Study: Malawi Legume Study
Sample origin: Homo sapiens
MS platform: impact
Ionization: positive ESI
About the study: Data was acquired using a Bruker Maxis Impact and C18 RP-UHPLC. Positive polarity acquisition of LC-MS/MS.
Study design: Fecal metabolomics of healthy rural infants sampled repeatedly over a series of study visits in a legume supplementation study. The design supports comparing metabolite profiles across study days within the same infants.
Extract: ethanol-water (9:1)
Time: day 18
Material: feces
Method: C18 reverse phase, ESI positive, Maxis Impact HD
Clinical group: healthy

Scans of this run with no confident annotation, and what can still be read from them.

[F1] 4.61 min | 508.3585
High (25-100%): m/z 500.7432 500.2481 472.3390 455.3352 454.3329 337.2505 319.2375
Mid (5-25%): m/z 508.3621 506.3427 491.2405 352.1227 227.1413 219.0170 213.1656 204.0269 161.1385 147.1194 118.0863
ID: Neutral losses: 2 H2O to 472.3390. Low-mass fragments fit 161.1385 C6H17N4O+, 118.0863 C5H12NO2+. Formula: undetermined. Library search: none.

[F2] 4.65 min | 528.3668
High (25-100%): m/z 528.3660 [precursor] 510.3506 492.3483 [C32H46NO3+ loss of 2 H2O] 475.3437 [C29H47O5+ loss of C3H3N] 474.3323 138.0916 [C8H12NO+]
Mid (5-25%): m/z 526.3481 511.3597 494.3614 493.3538 476.3338 [C28H46NO5+ loss of C4H4] 341.3026 [C21H41O3+] 337.2531 [C24H33O+] 319.2459 [C17H35O5+] 239.1804 [C18H23+] 227.1436 [C16H19O+] 220.1362 121.0677
ID: Best ion formula, uncertain: C32H50NO5+. Class: Steroids and steroid derivatives.
Ranked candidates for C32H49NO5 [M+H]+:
COc1ccc(CNC(=O)CCC(C)C2CCC3C4C(O)CC5CC(O)CCC5(C)C4CC(O)C23C)cc1: 21%
COc1ccccc1CNC(=O)CCC(C)C1CCC2C3C(O)CC4CC(O)CCC4(C)C3CC(O)C12C: 17%
not listed: 62%

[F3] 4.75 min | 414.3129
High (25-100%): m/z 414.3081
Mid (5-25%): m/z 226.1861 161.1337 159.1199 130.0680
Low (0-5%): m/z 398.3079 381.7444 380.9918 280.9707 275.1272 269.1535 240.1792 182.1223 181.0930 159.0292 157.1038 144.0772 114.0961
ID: Best ion formula, uncertain: C23H41N3NaO2+. This ion alone may not settle the call.

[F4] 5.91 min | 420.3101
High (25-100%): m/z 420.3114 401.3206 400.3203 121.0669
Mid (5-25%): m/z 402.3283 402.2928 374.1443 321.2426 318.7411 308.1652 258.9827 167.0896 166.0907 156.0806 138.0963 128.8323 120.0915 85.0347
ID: Best ion formula, uncertain: C25H42NO4+. The call may need more than this one scan. Much of the strong signal is not assigned to this ion.

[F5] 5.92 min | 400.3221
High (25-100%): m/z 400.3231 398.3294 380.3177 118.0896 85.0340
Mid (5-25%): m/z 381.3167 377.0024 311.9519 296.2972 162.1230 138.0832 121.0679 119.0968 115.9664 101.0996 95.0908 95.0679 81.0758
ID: Neutral losses: HF to 380.3177. Low-mass fragments fit 162.1230 C6H16N3O2+. Formula: undetermined. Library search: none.

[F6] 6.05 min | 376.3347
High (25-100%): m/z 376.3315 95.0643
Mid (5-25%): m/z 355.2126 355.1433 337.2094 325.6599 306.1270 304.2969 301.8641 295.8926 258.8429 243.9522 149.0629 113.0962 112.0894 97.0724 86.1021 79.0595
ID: Best ion formula, uncertain: C23H42N3O+. A better scan would help confirm this.

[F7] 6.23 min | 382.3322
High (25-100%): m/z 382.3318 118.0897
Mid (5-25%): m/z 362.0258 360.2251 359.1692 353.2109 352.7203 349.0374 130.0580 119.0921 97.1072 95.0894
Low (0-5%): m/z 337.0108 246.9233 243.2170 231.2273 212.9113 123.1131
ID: Ion formula C23H44NO3+; adduct and structure open. Much of the strong signal is not assigned to this ion.

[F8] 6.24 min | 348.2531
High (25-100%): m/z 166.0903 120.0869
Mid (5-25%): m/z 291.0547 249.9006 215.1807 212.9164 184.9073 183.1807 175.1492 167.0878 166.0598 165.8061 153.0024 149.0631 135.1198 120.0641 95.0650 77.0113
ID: Best ion formula, uncertain: C21H34NO3+. Much of the strong signal is not assigned to this ion.

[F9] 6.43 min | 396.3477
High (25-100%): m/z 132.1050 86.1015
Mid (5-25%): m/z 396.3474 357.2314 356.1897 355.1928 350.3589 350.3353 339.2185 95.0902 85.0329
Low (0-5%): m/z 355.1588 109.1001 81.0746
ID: Ion formula C24H46NO3+; adduct and structure open. Much of the strong signal is not assigned to this ion.

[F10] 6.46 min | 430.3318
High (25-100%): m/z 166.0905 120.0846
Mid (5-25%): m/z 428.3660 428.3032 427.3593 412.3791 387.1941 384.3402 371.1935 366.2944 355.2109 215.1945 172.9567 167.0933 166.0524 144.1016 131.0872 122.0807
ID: Ion formula C27H44NO3+; adduct and structure open. Much of the strong signal is not assigned to this ion.

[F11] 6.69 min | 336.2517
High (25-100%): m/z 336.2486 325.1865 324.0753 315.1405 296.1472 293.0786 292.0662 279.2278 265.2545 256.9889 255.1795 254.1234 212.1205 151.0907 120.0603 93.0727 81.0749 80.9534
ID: Ion formula C18H35NNaO3+; adduct and structure open. This ion alone may not settle the call. Much of the strong signal is not assigned to this ion.

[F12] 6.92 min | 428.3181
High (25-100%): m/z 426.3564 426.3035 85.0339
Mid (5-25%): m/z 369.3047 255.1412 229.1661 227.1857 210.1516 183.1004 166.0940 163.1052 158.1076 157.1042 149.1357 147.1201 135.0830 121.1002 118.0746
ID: Best ion formula, uncertain: C27H42NO3+. This ion alone may not settle the call. Much of the strong signal is not assigned to this ion.

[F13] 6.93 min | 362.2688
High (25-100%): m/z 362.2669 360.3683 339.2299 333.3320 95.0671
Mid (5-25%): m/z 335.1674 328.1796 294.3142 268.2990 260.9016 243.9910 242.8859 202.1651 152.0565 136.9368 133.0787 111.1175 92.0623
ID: Ion formula C20H37NNaO3+; adduct and structure open. This ion alone may not settle the call.

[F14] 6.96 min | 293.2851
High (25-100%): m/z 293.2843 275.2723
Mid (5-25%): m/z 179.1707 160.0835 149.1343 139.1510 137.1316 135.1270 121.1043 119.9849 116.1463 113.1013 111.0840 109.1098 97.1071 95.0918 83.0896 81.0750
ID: Ion formula C20H37O+; adduct and structure open.

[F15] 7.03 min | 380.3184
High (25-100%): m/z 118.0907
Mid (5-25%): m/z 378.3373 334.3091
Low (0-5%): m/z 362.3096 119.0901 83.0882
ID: Likely formula C23H41NO3 ([M+H]+, ion C23H42NO3+). Much of the strong signal is not assigned to this ion.

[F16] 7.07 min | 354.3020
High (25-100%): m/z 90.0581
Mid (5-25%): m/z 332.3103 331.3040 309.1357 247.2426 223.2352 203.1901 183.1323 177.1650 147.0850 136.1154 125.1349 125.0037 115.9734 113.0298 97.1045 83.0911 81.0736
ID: Best ion formula, uncertain: C21H40NO3+. Much of the strong signal is not assigned to this ion.

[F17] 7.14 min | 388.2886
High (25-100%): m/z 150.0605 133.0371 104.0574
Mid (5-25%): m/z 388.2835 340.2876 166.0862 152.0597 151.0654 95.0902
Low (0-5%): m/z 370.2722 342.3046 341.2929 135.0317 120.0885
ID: Ion formula C21H42NO3S+; adduct and structure open. Much of the strong signal is not assigned to this ion.

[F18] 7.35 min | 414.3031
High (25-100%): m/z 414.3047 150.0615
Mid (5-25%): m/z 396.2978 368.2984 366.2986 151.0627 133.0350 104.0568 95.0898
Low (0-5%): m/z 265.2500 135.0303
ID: Ion formula C23H44NO3S+; adduct and structure open. A better scan would help confirm this. Much of the strong signal is not assigned to this ion.

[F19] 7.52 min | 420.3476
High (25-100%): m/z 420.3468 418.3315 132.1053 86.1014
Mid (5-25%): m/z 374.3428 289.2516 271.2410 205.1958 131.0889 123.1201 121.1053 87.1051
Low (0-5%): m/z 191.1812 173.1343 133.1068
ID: Ion formula C26H46NO3+; adduct and structure open.

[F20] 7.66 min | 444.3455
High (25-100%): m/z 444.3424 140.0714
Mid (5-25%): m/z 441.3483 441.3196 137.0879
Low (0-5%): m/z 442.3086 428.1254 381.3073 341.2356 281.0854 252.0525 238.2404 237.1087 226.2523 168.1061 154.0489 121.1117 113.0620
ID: Best ion formula, uncertain: C26H47NNaO3+. This ion alone may not settle the call.

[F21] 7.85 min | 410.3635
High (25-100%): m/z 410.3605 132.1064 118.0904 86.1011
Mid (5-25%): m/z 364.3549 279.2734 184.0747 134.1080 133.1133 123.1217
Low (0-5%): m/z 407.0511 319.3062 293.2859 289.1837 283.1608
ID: Likely formula C25H47NO3 ([M+H]+, ion C25H48NO3+). Much of the strong signal is not assigned to this ion.

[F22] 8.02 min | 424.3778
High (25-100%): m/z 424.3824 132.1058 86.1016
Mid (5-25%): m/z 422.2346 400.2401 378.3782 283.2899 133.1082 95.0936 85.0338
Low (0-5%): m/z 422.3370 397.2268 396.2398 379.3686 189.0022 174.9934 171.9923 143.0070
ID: Ion formula C26H50NO3+; adduct and structure open. A better scan would help confirm this. Much of the strong signal is not assigned to this ion.
